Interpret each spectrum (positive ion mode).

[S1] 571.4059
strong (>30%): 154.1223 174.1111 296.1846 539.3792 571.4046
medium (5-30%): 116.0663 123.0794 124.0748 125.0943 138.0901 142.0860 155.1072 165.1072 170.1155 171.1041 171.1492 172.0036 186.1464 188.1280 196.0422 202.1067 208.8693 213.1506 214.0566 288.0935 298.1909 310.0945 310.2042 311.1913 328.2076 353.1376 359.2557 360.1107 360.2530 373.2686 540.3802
Precursor loses CH4O to 539.3792. By mass alone: 171.1492 C9H19N2O+, 154.1223 C9H16NO+, 142.0860 C7H12NO2+. Tentative formulas, best first: C29H55N4O7+, score 0.10. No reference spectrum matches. Eluted at 2.8 min.

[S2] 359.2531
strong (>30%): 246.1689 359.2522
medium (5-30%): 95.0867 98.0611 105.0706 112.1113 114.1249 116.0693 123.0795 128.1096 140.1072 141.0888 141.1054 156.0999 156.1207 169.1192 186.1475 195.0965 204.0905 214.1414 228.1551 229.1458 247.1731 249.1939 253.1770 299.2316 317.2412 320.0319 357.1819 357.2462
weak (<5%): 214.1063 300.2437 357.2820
Precursor loses C2H2O to 317.2412, C2H4O2 to 299.2316. By mass alone: 140.1072 C8H14NO+, 112.1113 C7H14N+. No confident formula. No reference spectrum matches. Eluted at 2.8 min.

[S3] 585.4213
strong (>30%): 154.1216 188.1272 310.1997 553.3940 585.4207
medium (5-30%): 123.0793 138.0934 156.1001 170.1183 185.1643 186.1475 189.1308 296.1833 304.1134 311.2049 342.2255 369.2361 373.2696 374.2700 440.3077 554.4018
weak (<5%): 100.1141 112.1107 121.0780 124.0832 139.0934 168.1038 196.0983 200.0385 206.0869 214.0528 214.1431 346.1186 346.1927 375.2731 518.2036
Tentatively CCC(C)C(C(CC(=O)N1CCCC1C(OC)C(C)C(=O)O)OC)N(C)C(=O)C(NC(=O)C(NC)C(C)C)C(C)C or a related isomer (C30H56N4O7, [M+H]+). Class: Peptidomimetics. Eluted at 2.8 min.
Annotated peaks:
585.4207 precursor
554.4018 C29H54N4O6+•
553.3940 C29H53N4O6+ loss of CH4O
373.2696 C19H37N2O5+
369.2361 C19H33N2O5+
342.2255 C18H32NO5+
310.1997 C17H28NO4+
304.1134 C11H18N3O7+
214.1431 C11H20NO3+
188.1272 C9H18NO3+
186.1475 C10H20NO2+
185.1643 C10H21N2O+
154.1216 C9H16NO+
123.0793 C8H11O+
Chance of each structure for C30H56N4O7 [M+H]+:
41% CCC(C)C(C(CC(=O)N1CCCC1C(OC)C(C)C(=O)O)OC)N(C)C(=O)C(NC(=O)C(NC)C(C)C)C(C)C
5% CCC(C)C(C(CC(=O)N1CCCC1C(OC)C(C)C(=O)O)OC)N(C)C(=O)C(NC(=O)C(C)(C)N(C)C)C(C)C
54% none of these

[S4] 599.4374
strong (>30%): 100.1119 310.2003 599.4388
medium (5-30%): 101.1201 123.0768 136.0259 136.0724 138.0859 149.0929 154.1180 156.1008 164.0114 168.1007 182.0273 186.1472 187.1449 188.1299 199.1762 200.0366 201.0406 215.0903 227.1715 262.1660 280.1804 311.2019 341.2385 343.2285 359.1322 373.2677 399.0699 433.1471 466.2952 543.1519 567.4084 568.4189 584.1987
Ion formula probably C31H59N4O7+. Class: Peptidomimetics. Eluted at 2.9 min.
Annotated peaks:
599.4388 precursor
568.4189 C30H56N4O6+•
567.4084 C30H55N4O6+ loss of CH4O
373.2677 C19H37N2O5+
341.2385 C13H33N4O6+
310.2003 C17H28NO4+
280.1804 C18H22N3+
262.1660 C15H22N2O2+•
215.0903 C10H15O5+
201.0406 C9H5N4O2+
188.1299 C12H16N2+•
168.1007 C9H14NO2+
156.1008 C8H14NO2+
136.0259 C6H4N2O2+•
123.0768 C3H11N2O3+
100.1119 C6H14N+
Chance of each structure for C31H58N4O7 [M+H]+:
40% CCC(C)C(C(CC(=O)N1CCCC1C(OC)C(C)C(=O)O)OC)N(C)C(=O)C(NC(=O)C(C(C)C)N(C)C)C(C)C
60% none of these

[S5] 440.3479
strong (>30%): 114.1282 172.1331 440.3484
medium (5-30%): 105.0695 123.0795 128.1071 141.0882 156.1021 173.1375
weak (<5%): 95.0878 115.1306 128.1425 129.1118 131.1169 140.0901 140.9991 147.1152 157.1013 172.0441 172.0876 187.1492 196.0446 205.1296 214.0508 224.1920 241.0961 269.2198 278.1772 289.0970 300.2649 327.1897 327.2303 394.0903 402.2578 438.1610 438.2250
By mass alone: 172.1331 C9H18NO2+, 156.1021 C8H14NO2+, 128.1425 C8H18N+, 128.1071 C7H14NO+, 114.1282 C7H16N+, 105.0695 C8H9+. Tentative formulas, best first: C24H46N3O4+, score 0.29. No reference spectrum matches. Eluted at 2.9 min.

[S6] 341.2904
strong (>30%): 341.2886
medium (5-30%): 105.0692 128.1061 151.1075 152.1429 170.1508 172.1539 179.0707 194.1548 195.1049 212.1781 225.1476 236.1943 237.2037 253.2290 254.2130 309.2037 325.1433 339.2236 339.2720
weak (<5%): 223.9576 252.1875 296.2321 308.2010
Precursor loses C2H7N to 296.2321. By mass alone: 152.1429 C10H18N+, 105.0692 C8H9+. No confident formula. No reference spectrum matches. Eluted at 2.9 min.

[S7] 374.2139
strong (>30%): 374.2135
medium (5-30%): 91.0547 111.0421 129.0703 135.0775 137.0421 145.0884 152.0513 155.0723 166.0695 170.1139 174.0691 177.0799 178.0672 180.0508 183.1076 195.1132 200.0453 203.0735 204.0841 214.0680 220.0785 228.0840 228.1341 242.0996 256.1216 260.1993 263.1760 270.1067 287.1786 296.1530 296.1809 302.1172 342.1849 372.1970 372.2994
By mass alone: 129.0703 C10H9+, 91.0547 C7H7+. No confident formula. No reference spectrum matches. Eluted at 2.9 min.

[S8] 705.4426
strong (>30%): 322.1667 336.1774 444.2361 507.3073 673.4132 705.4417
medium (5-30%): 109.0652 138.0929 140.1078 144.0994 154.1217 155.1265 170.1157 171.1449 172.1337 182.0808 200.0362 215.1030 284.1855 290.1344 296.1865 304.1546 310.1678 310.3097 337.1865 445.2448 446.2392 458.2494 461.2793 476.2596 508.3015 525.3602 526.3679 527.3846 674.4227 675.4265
Precursor loses CH4O to 673.4132. By mass alone: 109.0652 C7H9O+. No confident formula. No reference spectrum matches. Eluted at 3.0 min.

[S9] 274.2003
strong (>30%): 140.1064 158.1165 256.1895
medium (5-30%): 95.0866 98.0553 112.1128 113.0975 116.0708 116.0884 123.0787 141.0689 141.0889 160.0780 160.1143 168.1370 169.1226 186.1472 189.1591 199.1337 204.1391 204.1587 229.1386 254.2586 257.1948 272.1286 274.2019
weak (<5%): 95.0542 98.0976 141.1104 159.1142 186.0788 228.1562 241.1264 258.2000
Ion C14H28NO4+, likely [M+H]+ of C14H27NO4; structure open. Eluted at 3.0 min.
Annotated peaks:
274.2019 precursor
256.1895 C14H26NO3+ loss of H2O
204.1587 C10H22NO3+ loss of C4H6O
169.1226 C10H17O2+
168.1370 C10H18NO+
158.1165 C8H16NO2+
141.0689 C11H9+
140.1064 C8H14NO+
116.0708 C5H10NO2+

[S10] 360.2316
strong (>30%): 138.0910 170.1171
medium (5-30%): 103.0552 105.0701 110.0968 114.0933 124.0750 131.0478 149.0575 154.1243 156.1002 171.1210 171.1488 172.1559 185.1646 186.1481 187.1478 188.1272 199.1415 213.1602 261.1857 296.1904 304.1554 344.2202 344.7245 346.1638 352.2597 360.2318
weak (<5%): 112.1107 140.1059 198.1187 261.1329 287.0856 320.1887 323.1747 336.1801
By mass alone: 171.1488 C9H19N2O+, 138.0910 C8H12NO+, 110.0968 C7H12N+, 105.0701 C8H9+. No confident formula. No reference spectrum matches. Eluted at 3.0 min.

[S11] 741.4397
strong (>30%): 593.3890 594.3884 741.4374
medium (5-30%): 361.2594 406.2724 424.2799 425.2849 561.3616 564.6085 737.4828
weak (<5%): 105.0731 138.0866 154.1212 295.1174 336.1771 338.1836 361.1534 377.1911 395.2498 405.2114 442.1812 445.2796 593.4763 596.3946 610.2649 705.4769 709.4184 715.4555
Ion C38H62N4NaO9+, likely [M+Na]+ of C38H62N4O9; structure open. This ion alone may not settle the call. Eluted at 3.1 min.
Annotated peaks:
741.4374 precursor
138.0866 C3H12N3O3+

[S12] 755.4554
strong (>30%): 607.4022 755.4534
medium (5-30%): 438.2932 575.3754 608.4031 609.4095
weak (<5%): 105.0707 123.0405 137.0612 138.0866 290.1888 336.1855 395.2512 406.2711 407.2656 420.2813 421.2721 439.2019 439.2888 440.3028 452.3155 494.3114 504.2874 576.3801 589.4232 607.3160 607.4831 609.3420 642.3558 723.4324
Ion formula probably C39H64N4NaO9+. Class: Peptidomimetics. Eluted at 3.1 min.
Annotated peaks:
755.4534 precursor
420.2813 C21H39N3NaO4+

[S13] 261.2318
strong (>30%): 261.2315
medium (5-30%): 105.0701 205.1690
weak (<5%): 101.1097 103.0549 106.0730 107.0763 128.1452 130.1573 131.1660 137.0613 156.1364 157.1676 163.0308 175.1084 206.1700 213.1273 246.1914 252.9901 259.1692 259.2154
Ion formula probably C17H29N2+. Eluted at 3.1 min.
Annotated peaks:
261.2315 precursor
205.1690 C13H21N2+ loss of C4H8
105.0701 C8H9+
103.0549 C8H7+

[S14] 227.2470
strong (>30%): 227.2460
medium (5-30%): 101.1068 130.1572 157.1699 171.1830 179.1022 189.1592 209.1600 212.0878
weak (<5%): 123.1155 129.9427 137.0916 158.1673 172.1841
By mass alone: 157.1699 C9H21N2+, 101.1068 C5H13N2+. No confident formula. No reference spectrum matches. Eluted at 3.1 min.

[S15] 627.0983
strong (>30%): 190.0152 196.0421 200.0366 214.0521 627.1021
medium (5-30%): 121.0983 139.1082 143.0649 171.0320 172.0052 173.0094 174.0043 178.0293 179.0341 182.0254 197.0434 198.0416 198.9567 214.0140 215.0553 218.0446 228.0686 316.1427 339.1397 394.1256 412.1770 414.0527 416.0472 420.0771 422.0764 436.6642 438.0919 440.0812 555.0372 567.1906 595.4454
Ion C24H33Cl2N2O9S2+, likely [M+H]+ of C24H32Cl2N2O9S2; structure open. Class: Carboxylic acids and derivatives. Eluted at 3.1 min.
Annotated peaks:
627.1021 precursor
228.0686 C10H14NO3S+
218.0446 C11H8NO4+
214.0521 C9H12NO3S+
200.0366 C8H10NO3S+
198.9567 C3H4ClN2O4S+
196.0421 C9H10NO2S+
174.0043 C6H8NOS2+
172.0052 C6H6NO3S+
Chance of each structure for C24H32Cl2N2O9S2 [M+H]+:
37% Lyngbyabellin O, COC(=O)c1csc(C(OC(=O)C(C)C(CCCC(C)(Cl)Cl)OC(=O)c2csc(C(O)CO)n2)C(C)(C)O)n1
5% COC(=O)c1csc(C(OC(=O)C(C)C(CCCC(C)(Cl)Cl)OC(=O)c2csc(C(O)CO)n2)C(C)CO)n1 (in silico)
58% none of these

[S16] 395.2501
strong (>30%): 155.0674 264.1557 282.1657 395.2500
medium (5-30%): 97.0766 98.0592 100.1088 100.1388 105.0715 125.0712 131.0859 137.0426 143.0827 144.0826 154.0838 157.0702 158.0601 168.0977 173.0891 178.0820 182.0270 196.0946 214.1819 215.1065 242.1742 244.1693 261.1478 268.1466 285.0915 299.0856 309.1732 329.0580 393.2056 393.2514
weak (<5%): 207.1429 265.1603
By mass alone: 131.0859 C10H11+, 125.0712 C6H9N2O+. No confident formula. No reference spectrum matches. Eluted at 3.3 min.

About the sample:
Source: Alcyonacea (coral)
Mass spectrometer: maXis 4G
Preparation in this study: Extracts analysed on a maXis 4G Q-TOF mass spectrometer.
Material: coral extract
Method: maXis 4G, LC-MS/MS
Data set: SIO coral
